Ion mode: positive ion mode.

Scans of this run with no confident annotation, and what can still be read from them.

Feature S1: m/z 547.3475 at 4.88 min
{545.3483[294] | 545.3130[90] | 531.3482[69] | 530.3430[158] C28H50O9+• | 529.3359[550] C28H49O9+ (H2O lost) | 512.3351[82] | 511.3266[262] C28H47O8+ (2 H2O lost) | 389.2578[59] | 388.2408[200] | 387.2378[999] C20H35O7+ (C8H16O3 lost) | 371.2400[85] C20H35O6+ (C8H16O4 lost) | 370.2278[59] | 369.2272[298] C20H33O6+ (C8H18O4 lost) | 360.2449[59] | 359.2447[447] | 245.1398[201] | 228.1335[88] | 227.1278[190] C12H19O4+ | 218.1473[57] | 217.1439[145] | 189.1111[87] C9H17O4+ | 171.1011[280] C9H15O3+ | 163.1133[51] | 155.1064[50] C9H15O2+ | 133.0999[43] C10H13+ | 125.0956[309] C8H13O+ | 97.1016[87] C7H13+ | 83.0833[43]}
Result: Ion formula probably C28H51O10+.

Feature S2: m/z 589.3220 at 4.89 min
{587.3644[56] | 587.3144[41] | 572.3135[276] | 571.3107[764] C29H47O11+ (H2O lost) | 555.3044[57] | 554.3036[213] | 553.3004[592] C29H45O10+ (2 H2O lost) | 536.2980[41] | 535.2889[111] C29H43O9+ (3 H2O lost) | 416.2383[132] | 415.2335[538] | 402.2209[201] | 401.2171[999] C20H33O8+ (C9H16O4 lost) | 398.2211[65] | 397.2210[228] C21H33O7+ (C8H16O5 lost) | 384.2106[135] | 383.2057[519] C20H31O7+ | 365.1958[53] C20H29O6+ | 245.1395[94] | 228.1313[138] | 227.1285[655] | 213.1123[308] C11H17O4+ | 189.1109[93] C9H17O4+ | 175.0963[40] C8H15O4+ | 171.1014[178] C9H15O3+ | 157.0848[120] C8H13O3+ | 153.0912[57] C9H13O2+ | 125.0956[119] C8H13O+}
Result: Ion formula probably C29H49O12+.

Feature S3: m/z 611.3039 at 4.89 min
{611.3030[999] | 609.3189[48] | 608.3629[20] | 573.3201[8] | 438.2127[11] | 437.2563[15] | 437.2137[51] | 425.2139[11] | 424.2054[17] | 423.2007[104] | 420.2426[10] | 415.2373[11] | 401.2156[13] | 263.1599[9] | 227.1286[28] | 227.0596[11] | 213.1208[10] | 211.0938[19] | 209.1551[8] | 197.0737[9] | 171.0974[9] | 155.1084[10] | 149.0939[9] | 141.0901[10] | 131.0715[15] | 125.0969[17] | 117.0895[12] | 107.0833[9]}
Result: Composition C29H48NaO12+; not identified further. A better scan would help confirm this.

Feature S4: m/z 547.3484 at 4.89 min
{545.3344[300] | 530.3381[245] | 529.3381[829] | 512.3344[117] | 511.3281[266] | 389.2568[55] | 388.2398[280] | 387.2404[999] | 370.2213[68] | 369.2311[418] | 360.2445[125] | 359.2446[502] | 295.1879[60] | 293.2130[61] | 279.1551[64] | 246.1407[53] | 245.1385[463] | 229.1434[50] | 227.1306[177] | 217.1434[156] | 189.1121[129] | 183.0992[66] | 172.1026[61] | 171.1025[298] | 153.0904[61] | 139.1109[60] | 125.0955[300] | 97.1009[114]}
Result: Composition C28H51O10+; not identified further. A better scan would help confirm this.

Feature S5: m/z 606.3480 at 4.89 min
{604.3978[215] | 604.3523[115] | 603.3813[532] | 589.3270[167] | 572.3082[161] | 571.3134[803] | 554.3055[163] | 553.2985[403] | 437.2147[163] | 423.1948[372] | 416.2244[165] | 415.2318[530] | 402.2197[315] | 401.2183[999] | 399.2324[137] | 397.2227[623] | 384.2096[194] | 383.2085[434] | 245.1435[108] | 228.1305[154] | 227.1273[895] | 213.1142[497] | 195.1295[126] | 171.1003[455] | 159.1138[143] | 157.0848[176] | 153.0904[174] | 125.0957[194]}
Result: Composition C29H52NO12+; not identified further.

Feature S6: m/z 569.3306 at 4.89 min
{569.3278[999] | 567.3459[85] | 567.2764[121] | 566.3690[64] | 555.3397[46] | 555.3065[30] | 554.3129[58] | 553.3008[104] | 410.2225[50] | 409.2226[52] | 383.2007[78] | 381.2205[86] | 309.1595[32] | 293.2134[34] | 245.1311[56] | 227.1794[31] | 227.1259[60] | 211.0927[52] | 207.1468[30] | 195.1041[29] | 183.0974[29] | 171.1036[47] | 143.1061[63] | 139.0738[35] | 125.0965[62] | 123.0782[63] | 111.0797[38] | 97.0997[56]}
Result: Ion formula probably C30H49O10+. A better scan would help confirm this.

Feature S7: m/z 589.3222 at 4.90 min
{587.3111[57] | 572.3144[217] | 571.3132[711] | 555.3094[79] | 554.3055[157] | 553.3007[574] C29H45O10+ (2 H2O lost) | 535.2892[89] C29H43O9+ (3 H2O lost) | 416.2367[112] | 415.2335[652] | 403.2216[50] | 402.2213[223] | 401.2156[999] C20H33O8+ (C9H16O4 lost) | 398.2247[51] | 397.2235[300] | 384.2085[106] | 383.2048[416] C20H31O7+ | 365.1926[51] | 245.1373[59] C12H21O5+ | 228.1307[132] | 227.1281[692] C12H19O4+ | 213.1121[290] C11H17O4+ | 189.1105[88] | 171.1017[161] C9H15O3+ | 157.0852[128] C8H13O3+ | 153.0904[59] C9H13O2+ | 139.0752[50] C8H11O2+ | 125.0961[91] C8H13O+ | 97.1013[75] C7H13+}
Result: Ion formula probably C29H49O12+.

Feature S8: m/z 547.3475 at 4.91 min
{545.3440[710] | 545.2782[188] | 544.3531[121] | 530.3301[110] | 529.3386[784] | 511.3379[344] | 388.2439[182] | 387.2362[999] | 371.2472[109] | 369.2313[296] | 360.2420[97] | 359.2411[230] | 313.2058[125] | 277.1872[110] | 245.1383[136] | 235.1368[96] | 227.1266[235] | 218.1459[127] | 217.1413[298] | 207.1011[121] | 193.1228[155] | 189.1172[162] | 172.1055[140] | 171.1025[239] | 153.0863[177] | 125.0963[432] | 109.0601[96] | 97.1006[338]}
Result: Low-mass fragments fit 125.0963 C8H13O+, 97.1006 C7H13+.

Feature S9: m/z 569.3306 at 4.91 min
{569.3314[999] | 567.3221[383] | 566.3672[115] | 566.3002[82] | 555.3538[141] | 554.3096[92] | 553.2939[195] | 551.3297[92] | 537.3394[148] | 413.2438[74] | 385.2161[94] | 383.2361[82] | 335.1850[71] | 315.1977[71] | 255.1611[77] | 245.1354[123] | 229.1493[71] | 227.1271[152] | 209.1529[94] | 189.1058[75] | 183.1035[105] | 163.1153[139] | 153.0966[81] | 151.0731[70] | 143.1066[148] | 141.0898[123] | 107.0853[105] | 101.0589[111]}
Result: Ion formula probably C30H49O10+. A better scan would help confirm this.

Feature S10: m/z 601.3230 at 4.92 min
{601.3271[187] precursor | 599.4252[120] | 599.3483[159] | 599.3270[147] | 598.3591[161] | 585.3739[117] | 585.3246[130] | 584.3085[371] | 583.3093[999] C30H47O11+ (H2O lost) | 415.2273[216] | 413.2167[573] C21H33O8+ (C9H16O4 lost) | 399.2342[116] | 398.2239[164] | 397.2237[277] | 378.2340[85] | 291.2158[106] C15H31O5+ | 287.1531[82] | 233.1773[81] | 228.1295[192] | 227.1275[718] C12H19O4+ | 175.1315[134] C9H19O3+ | 171.1012[127] C9H15O3+ | 167.1060[89] C10H15O2+ | 153.0901[92] C9H13O2+ | 145.1024[112] | 143.1075[85] | 135.1152[83] | 125.0936[270]}
Result: Ion formula probably C30H49O12+. A better scan would help confirm this.

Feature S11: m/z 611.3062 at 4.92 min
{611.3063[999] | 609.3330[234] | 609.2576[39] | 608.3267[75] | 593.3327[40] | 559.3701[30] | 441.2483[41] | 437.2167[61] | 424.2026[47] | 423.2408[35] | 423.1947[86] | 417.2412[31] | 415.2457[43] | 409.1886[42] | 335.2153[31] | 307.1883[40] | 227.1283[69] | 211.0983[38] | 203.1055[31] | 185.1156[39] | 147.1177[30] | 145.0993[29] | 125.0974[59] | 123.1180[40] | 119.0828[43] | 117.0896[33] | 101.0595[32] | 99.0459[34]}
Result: Low-mass fragments fit 101.0595 C5H9O2+.

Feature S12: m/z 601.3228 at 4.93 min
{599.3497[110] | 599.3159[76] | 598.3401[78] | 585.3210[129] | 584.3122[344] | 583.3119[999] C30H47O11+ (H2O lost) | 565.2975[95] C30H45O10+ (2 H2O lost) | 415.2333[252] C21H35O8+ (C9H14O4 lost) | 414.2214[117] | 413.2156[734] C21H33O8+ (C9H16O4 lost) | 399.2375[57] C21H35O7+ | 398.2293[102] C21H34O7+• | 397.2219[232] C21H33O7+ | 395.2025[62] | 373.1895[55] | 245.1396[107] | 233.1757[75] | 228.1300[62] | 227.1279[523] C12H19O4+ | 189.1107[88] C9H17O4+ | 181.1228[62] | 175.1316[115] C9H19O3+ | 171.1018[188] C9H15O3+ | 143.1026[57] | 125.0955[90] C8H13O+ | 123.0800[137] C8H11O+ | 117.0895[137] | 115.0755[56] C6H11O2+}
Result: Ion formula probably C30H49O12+. A better scan would help confirm this.

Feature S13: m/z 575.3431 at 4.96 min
{575.3373[148] precursor | 573.3398[93] | 573.3023[75] | 559.3392[83] | 558.3334[272] | 557.3310[855] C29H49O10+ (H2O lost) | 555.3481[78] | 540.3271[154] | 539.3214[354] C29H47O9+ (2 H2O lost) | 537.3418[82] | 455.2625[76] C24H39O8+ (C5H12O3 lost) | 416.2357[187] | 415.2325[550] C21H35O8+ (C8H16O3 lost) | 399.2368[93] C21H35O7+ (C8H16O4 lost) | 397.2186[93] | 388.2407[258] | 387.2380[999] C20H35O7+ (C9H16O4 lost) | 370.2349[146] C20H34O6+• | 369.2258[534] C20H33O6+ | 293.2118[80] | 277.1825[67] | 245.1375[392] C12H21O5+ | 228.1328[89] | 227.1286[769] | 189.1125[240] C9H17O4+ | 171.1021[392] | 153.0915[80] C9H13O2+ | 125.0957[287] C8H13O+}
Result: Ion formula probably C29H51O11+.

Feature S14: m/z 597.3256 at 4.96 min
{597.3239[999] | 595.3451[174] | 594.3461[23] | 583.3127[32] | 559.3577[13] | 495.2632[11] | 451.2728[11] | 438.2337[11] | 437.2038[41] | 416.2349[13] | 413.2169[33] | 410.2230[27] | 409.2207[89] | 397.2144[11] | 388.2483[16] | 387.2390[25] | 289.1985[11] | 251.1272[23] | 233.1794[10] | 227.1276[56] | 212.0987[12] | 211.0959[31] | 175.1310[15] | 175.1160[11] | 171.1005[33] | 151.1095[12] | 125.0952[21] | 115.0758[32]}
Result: Composition C29H50NaO11+; not identified further. This ion alone may not settle the call.

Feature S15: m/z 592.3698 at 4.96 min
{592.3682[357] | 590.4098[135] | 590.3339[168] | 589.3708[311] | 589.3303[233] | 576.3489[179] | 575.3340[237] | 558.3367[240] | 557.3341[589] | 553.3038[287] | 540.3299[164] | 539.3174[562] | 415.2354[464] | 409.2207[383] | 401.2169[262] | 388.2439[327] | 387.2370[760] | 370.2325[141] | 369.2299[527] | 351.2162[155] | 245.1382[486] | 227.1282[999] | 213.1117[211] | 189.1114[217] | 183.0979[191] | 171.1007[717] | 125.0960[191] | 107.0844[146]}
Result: Composition C29H54NO11+; not identified further. A better scan would help confirm this.

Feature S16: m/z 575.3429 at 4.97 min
{575.3369[85] precursor | 573.3065[50] | 559.3359[63] | 558.3361[251] | 557.3316[735] C29H49O10+ (H2O lost) | 540.3243[115] | 539.3215[582] C29H47O9+ (2 H2O lost) | 416.2349[104] | 415.2325[598] C21H35O8+ (C8H16O3 lost) | 399.2386[64] | 397.2219[113] C21H33O7+ (C8H18O4 lost) | 389.2437[62] | 388.2419[231] | 387.2379[999] C20H35O7+ (C9H16O4 lost) | 370.2287[135] | 369.2269[537] C20H33O6+ | 295.1893[42] C17H27O4+ | 246.1423[44] | 245.1381[251] C12H21O5+ | 228.1309[103] | 227.1279[713] C12H19O4+ | 189.1109[153] C9H17O4+ | 172.1043[65] | 171.1012[315] C9H15O3+ | 153.0890[51] | 143.1068[78] C8H15O2+ | 125.0950[241] C8H13O+ | 97.1010[68] C7H13+}
Result: Ion formula probably C29H51O11+.

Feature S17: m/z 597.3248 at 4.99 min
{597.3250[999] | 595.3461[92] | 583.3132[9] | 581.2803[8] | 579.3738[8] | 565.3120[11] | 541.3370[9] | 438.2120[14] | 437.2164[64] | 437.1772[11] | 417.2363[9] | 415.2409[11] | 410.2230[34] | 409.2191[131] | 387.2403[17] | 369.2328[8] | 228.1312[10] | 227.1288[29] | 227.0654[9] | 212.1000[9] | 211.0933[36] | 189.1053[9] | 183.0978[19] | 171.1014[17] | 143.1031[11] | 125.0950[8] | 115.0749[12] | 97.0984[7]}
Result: Composition C29H50NaO11+; not identified further. This ion alone may not settle the call.

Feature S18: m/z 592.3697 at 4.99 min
{590.3721[101] | 589.4028[118] | 589.3565[174] | 589.2938[105] | 576.3494[152] C29H52O11+• | 575.3422[284] C29H51O11+ (NH3 lost) | 558.3367[281] C29H50O10+• | 557.3286[578] C29H49O10+ (H2O + NH3 lost) | 541.3251[88] | 540.3317[168] | 539.3210[170] C29H47O9+ (2 H2O + NH3 lost) | 437.2079[82] | 416.2387[135] | 415.2334[653] C21H35O8+ (C8H19NO3 lost) | 409.2211[257] | 397.2231[195] | 388.2437[222] | 387.2388[999] | 370.2297[111] | 369.2290[234] | 245.1371[216] C12H21O5+ | 228.1290[89] | 227.1276[767] C12H19O4+ | 189.1104[135] | 183.1002[101] C10H15O3+ | 171.1007[310] C9H15O3+ | 153.0903[100] C9H13O2+ | 125.0930[206]}
Result: Composition C29H54NO11+; not identified further.

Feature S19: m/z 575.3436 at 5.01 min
{575.3516[101] | 573.2695[44] | 559.3392[52] | 558.3404[225] C29H50O10+• | 557.3330[532] | 555.3630[58] | 540.3261[109] | 539.3219[513] C29H47O9+ (2 H2O lost) | 537.3380[58] | 416.2402[117] C21H36O8+• | 415.2322[465] C21H35O8+ (C8H16O3 lost) | 399.2344[96] | 398.2257[45] | 397.2229[79] | 389.2411[43] | 388.2393[181] | 387.2375[999] C20H35O7+ (C9H16O4 lost) | 370.2345[94] | 369.2276[462] C20H33O6+ | 245.1392[301] | 228.1332[122] | 227.1270[737] C12H19O4+ | 189.1115[171] C9H17O4+ | 171.1006[325] C9H15O3+ | 153.0910[99] C9H13O2+ | 125.0962[287] C8H13O+ | 115.0758[55] C6H11O2+ | 97.0990[53]}
Result: Ion formula probably C29H51O11+.
